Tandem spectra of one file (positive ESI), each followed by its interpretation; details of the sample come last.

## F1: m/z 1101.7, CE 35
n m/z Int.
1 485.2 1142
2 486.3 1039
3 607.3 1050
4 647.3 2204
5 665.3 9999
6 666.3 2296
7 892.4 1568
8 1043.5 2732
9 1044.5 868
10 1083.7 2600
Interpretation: [M+H]+ of C60H92N8O11; a weak lead is Aureobasidin A, CCC(C)C1NC(=O)C2CCCN2C(=O)C(Cc2ccccc2)N(C)C(=O)C(Cc2ccccc2)NC(=O)C(C(C)C)N(C)C(=O)C(C(C)CC)OC(=O)C(C(C)(C)O)N(C)C(=O)C(CC(C)C)NC(=O)C(C(C)C)N(C)C1=O or something close to it. A better scan would help confirm this. Retention time: 47.8 min.
Structure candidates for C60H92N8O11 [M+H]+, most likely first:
  Aureobasidin A, CCC(C)C1NC(=O)C2CCCN2C(=O)C(Cc2ccccc2)N(C)C(=O)C(Cc2ccccc2)NC(=O)C(C(C)C)N(C)C(=O)C(C(C)CC)OC(=O)C(C(C)(C)O)N(C)C(=O)C(CC(C)C)NC(=O)C(C(C)C)N(C)C1=O: 0.52
  CCC(C)C1OC(=O)C(C(C)(C)O)N(C)C(=O)C(CC(C)C)NC(=O)C(C(C)C)N(C)C(=O)C(CC(C)C)NC(=O)C2CCCN2C(=O)C(Cc2ccccc2)N(C)C(=O)C(Cc2ccccc2)NC(=O)C(C(C)C)N(C)C1=O: 0.03
  something else: 0.45

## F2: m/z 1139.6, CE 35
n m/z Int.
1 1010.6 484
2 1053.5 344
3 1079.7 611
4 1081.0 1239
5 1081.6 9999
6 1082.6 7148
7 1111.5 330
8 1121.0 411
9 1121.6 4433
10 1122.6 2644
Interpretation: Ion formula probably C60H92KN8O11+. Another ion of the same compound would help confirm this. Retention time: 47.8 min.

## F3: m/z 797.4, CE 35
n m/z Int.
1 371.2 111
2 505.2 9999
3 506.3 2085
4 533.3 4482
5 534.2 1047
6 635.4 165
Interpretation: [M+Na]+ of C43H66O12; a weak lead is arabidopside A, CCC=CCC1C(=O)C=CC1CCCCCCCC(=O)OCC(COC1OC(CO)C(O)C(O)C1O)OC(=O)CCCCCC1C=CC(=O)C1CC=CCC or something close to it. Retention time: 48.1 min.
Structure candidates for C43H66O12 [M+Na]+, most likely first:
  arabidopside A, CCC=CCC1C(=O)C=CC1CCCCCCCC(=O)OCC(COC1OC(CO)C(O)C(O)C1O)OC(=O)CCCCCC1C=CC(=O)C1CC=CCC: 0.60
  something else: 0.40

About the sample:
Listed for the study as a whole: Arabidopsis thaliana, blank sample
Acquired on: LTQ-FT (Thermo Fisher Scientific)
Sample: organism: Arabidopsis thaliana; tissue: leaf; ecotype: Col-0; genotype: wild-type
Data set: Arabidopsis thaliana leaf metabolite analysis
